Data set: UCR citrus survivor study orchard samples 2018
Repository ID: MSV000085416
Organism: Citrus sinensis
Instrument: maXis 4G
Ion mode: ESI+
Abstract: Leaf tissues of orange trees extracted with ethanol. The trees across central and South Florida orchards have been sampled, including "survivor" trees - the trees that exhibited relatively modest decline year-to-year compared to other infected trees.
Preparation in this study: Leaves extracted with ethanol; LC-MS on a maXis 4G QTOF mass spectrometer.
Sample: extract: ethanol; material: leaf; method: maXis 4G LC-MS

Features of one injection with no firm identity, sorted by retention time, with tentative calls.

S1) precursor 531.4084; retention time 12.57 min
105.001: I = 100 C3H5O2S+, 262.253: I = 95, 531.407: I = 85 precursor, 345.211: I = 44 C18H33O4S+, 291.199: I = 28 C15H31O3S+, 273.189: I = 23 C15H29O2S+, 263.258: I = 21, 529.380: I = 21, 111.117: I = 19 C8H15+, 123.012: I = 18, 97.101: I = 18 C7H13+, 106.002: I = 16, 529.460: I = 14, 85.102: I = 12 C6H13+, 516.486: I = 11, 280.263: I = 10, 529.257: I = 10, 169.197: I = 9, 368.306: I = 8, 79.056: I = 8, 167.180: I = 8 C12H23+, 475.325: I = 8
-> Likely CCCCCCCCCCCCOC(=O)CCSCCC(=O)OCCCCCCC(O)CCCCC or a close isomer (C30H58O5S, [M+H]+). Likely class: Carboxylic acids and derivatives. Estimated probability 0.76.

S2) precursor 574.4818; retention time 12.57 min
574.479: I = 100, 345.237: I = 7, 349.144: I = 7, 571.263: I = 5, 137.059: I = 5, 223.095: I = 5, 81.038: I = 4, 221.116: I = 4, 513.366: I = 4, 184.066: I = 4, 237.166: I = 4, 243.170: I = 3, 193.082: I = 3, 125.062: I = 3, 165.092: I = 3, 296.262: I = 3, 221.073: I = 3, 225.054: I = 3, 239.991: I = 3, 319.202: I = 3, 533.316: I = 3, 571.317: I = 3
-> Best ion formula, uncertain: C36H64NO4+. A better scan would help confirm this.

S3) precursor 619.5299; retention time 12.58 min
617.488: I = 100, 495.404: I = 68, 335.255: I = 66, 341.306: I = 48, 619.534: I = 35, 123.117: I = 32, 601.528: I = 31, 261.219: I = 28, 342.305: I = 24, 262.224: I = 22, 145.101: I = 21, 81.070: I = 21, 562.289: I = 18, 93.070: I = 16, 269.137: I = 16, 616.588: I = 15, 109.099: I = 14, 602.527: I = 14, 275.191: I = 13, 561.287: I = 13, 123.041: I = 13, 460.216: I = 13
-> Best ion formula, uncertain: C39H71O5+.
